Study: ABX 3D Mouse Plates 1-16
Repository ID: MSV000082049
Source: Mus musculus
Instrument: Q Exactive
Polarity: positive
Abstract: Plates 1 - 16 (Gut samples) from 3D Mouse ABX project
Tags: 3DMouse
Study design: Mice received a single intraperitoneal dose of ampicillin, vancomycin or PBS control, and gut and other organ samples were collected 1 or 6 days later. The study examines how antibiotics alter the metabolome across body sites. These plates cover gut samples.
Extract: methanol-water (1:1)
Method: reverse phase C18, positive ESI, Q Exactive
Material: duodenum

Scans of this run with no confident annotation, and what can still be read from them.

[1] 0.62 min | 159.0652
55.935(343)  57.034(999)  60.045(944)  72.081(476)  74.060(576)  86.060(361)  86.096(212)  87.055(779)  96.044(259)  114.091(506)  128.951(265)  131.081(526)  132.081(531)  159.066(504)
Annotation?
Fragments with one fitting formula: 96.044 C5H6NO+, 87.055 C3H7N2O+, 86.060 C4H8NO+, 57.034 C3H5O+.

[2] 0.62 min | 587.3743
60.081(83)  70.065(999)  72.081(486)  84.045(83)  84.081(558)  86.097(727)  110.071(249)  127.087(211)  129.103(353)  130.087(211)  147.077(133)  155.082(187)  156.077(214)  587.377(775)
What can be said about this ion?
Fragments with one fitting formula: 156.077 C6H10N3O2+, 155.082 C7H11N2O2+, 130.087 C6H12NO2+, 127.087 C6H11N2O+, 110.071 C5H8N3+, 86.097 C5H12N+, 84.081 C5H10N+, 84.045 C4H6NO+, 72.081 C4H10N+, 70.065 C4H8N+, 60.081 C3H10N+. Commonly read as 110.071 (histidine immonium), 86.097 (leucine or isoleucine immonium), 84.081 (lysine or pipecolate immonium), though other structures fit.

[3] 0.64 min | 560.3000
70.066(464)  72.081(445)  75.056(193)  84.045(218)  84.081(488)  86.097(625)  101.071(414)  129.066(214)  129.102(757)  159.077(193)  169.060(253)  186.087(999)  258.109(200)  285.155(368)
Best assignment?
Fragments with one fitting formula: 169.060 C7H9N2O3+, 159.077 C6H11N2O3+, 129.066 C5H9N2O2+, 101.071 C4H9N2O+, 86.097 C5H12N+, 84.081 C5H10N+, 84.045 C4H6NO+, 75.056 C2H7N2O+, 72.081 C4H10N+, 70.066 C4H8N+. Commonly read as 86.097 (leucine or isoleucine immonium), 84.081 (lysine or pipecolate immonium), 84.045 (glutamate or glutamine fragment), though other structures fit. Formula candidates: C26H46N3O8S+ (100% of fragment height).

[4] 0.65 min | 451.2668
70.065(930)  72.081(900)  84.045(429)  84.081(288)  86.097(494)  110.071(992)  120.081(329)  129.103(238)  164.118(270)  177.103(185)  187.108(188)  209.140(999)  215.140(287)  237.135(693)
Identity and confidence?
Ion C21H35N6O5+, likely [M+H]+ of C21H34N6O5; structure open. A better scan would help confirm this.
Fragment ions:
  70.065 = C4H8N+
  72.081 = C4H10N+
  84.045 = C4H6NO+
  84.081 = C5H10N+
  86.097 = C5H12N+
  110.071 = C5H8N3+
  120.081 = C8H10N+
  164.118 = C9H14N3+
  177.103 = C10H13N2O+
  187.108 = C8H15N2O3+
  209.140 = C10H17N4O+
  215.140 = C10H19N2O3+
  237.135 = C11H17N4O2+

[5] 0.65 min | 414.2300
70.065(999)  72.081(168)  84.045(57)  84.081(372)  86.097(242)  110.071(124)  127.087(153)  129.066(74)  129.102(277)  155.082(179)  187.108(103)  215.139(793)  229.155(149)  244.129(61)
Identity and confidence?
Fragments with one fitting formula: 155.082 C7H11N2O2+, 129.066 C5H9N2O2+, 127.087 C6H11N2O+, 110.071 C5H8N3+, 86.097 C5H12N+, 84.081 C5H10N+, 84.045 C4H6NO+, 72.081 C4H10N+, 70.065 C4H8N+. Commonly read as 86.097 (leucine or isoleucine immonium), 84.081 (lysine or pipecolate immonium), 70.065 (proline immonium), though other structures fit.

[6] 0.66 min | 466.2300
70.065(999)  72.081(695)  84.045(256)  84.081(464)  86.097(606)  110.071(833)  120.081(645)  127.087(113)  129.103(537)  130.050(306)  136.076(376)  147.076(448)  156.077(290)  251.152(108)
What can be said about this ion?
Fragments with one fitting formula: 156.077 C6H10N3O2+, 147.076 C5H11N2O3+, 136.076 C8H10NO+, 130.050 C5H8NO3+, 127.087 C6H11N2O+, 120.081 C8H10N+, 110.071 C5H8N3+, 86.097 C5H12N+, 84.081 C5H10N+, 84.045 C4H6NO+, 72.081 C4H10N+, 70.065 C4H8N+. Commonly read as 136.076 (tyrosine immonium), 120.081 (phenylalanine immonium), 110.071 (histidine immonium), though other structures fit. Formula candidates: C21H32N5O7+ (97% of fragment height).

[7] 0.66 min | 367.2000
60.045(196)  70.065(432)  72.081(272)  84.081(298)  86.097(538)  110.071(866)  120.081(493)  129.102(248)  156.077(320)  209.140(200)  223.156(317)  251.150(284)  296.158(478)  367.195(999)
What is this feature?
Fragments with one fitting formula: 156.077 C6H10N3O2+, 120.081 C8H10N+, 110.071 C5H8N3+, 86.097 C5H12N+, 84.081 C5H10N+, 72.081 C4H10N+, 70.065 C4H8N+, 60.045 C2H6NO+. Commonly read as 120.081 (phenylalanine immonium), 110.071 (histidine immonium), 86.097 (leucine or isoleucine immonium), though other structures fit.

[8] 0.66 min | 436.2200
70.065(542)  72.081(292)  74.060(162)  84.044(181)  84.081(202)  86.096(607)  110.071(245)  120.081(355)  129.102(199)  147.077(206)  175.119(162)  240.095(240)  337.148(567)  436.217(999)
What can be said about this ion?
Ion C20H30N5O6+, likely [M+H]+ of C20H29N5O6; structure open. Class: Polypeptides. A better scan would help confirm this.
Fragment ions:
  70.065 = C4H8N+
  72.081 = C4H10N+
  74.060 = C3H8NO+
  84.044 = C4H6NO+
  84.081 = C5H10N+
  86.096 = C5H12N+
  110.071 = C5H8N3+
  120.081 = C8H10N+
  147.077 = C5H11N2O3+
  175.119 = C6H15N4O2+
  436.217 = C20H30N5O6+ (precursor)
Ranked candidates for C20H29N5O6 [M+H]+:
  CC(N)C(=O)NC(C)C(=O)NC(Cc1ccccc1)C(=O)NC(CCC(N)=O)C(=O)O (in silico) 0.16
  something else 0.84

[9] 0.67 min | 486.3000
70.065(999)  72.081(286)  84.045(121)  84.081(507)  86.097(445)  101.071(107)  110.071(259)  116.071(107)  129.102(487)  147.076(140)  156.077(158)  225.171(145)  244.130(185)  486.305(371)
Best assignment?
Fragments with one fitting formula: 156.077 C6H10N3O2+, 147.076 C5H11N2O3+, 116.071 C5H10NO2+, 110.071 C5H8N3+, 101.071 C4H9N2O+, 86.097 C5H12N+, 84.081 C5H10N+, 84.045 C4H6NO+, 72.081 C4H10N+, 70.065 C4H8N+. Commonly read as 110.071 (histidine immonium), 86.097 (leucine or isoleucine immonium), 84.081 (lysine or pipecolate immonium), though other structures fit. Formula candidates: C24H44N3O5S+ (93% of fragment height).

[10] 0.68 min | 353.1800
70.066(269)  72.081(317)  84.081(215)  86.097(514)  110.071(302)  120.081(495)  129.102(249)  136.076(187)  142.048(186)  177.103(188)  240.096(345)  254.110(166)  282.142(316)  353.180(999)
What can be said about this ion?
Fragments with one fitting formula: 136.076 C8H10NO+, 120.081 C8H10N+, 110.071 C5H8N3+, 86.097 C5H12N+, 84.081 C5H10N+, 72.081 C4H10N+, 70.066 C4H8N+. Commonly read as 136.076 (tyrosine immonium), 120.081 (phenylalanine immonium), 110.071 (histidine immonium), though other structures fit.

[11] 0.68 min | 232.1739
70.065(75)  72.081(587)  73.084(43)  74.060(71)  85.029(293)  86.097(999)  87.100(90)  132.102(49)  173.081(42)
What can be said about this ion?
Ion C11H23N2O3+, likely [M+H]+ of C11H22N2O3; structure open. Class: Carboxylic acids and derivatives. The selected precursor is its M+1 isotope peak.

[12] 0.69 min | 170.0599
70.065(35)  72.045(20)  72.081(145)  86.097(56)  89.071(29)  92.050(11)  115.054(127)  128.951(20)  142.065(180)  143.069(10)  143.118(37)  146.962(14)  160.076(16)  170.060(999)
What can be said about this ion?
Composition C11H8NO+; not identified further.

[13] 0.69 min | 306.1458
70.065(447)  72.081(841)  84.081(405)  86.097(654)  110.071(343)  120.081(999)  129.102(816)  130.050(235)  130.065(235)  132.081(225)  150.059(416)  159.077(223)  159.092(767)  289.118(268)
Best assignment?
Ion formula probably C15H20N3O4+.
Fragment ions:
  70.065 = C4H8N+
  72.081 = C4H10N+
  84.081 = C5H10N+
  86.097 = C5H12N+
  110.071 = C5H8N3+
  120.081 = C8H10N+
  130.050 = C5H8NO3+
  130.065 = C9H8N+
  132.081 = C9H10N+
  159.077 = C6H11N2O3+
  159.092 = C10H11N2+
  289.118 = C15H17N2O4+

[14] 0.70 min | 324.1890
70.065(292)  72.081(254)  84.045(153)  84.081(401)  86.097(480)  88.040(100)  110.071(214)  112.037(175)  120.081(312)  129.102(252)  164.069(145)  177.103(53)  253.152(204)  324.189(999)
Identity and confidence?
Ion formula probably C14H27N3NaO4+.
Fragment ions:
  70.065 = C4H8N+
  72.081 = C4H10N+
  84.045 = C4H6NO+
  84.081 = C5H10N+
  86.097 = C5H12N+
  88.040 = C3H6NO2+
  110.071 = C5H8N3+
  112.037 = C3H7NNaO2+
  120.081 = C8H10N+
  164.069 = C7H11NNaO2+
  177.103 = C10H13N2O+
  253.152 = C11H22N2NaO3+
  324.189 = C14H27N3NaO4+ (precursor)

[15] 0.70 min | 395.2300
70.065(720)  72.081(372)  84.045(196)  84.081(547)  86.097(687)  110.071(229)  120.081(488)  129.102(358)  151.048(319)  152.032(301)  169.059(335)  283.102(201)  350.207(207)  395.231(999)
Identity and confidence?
Fragments with one fitting formula: 120.081 C8H10N+, 110.071 C5H8N3+, 86.097 C5H12N+, 84.081 C5H10N+, 84.045 C4H6NO+, 72.081 C4H10N+, 70.065 C4H8N+. Commonly read as 120.081 (phenylalanine immonium), 110.071 (histidine immonium), 86.097 (leucine or isoleucine immonium), though other structures fit. Formula candidates: C19H31N4O5+ (77% of fragment height).
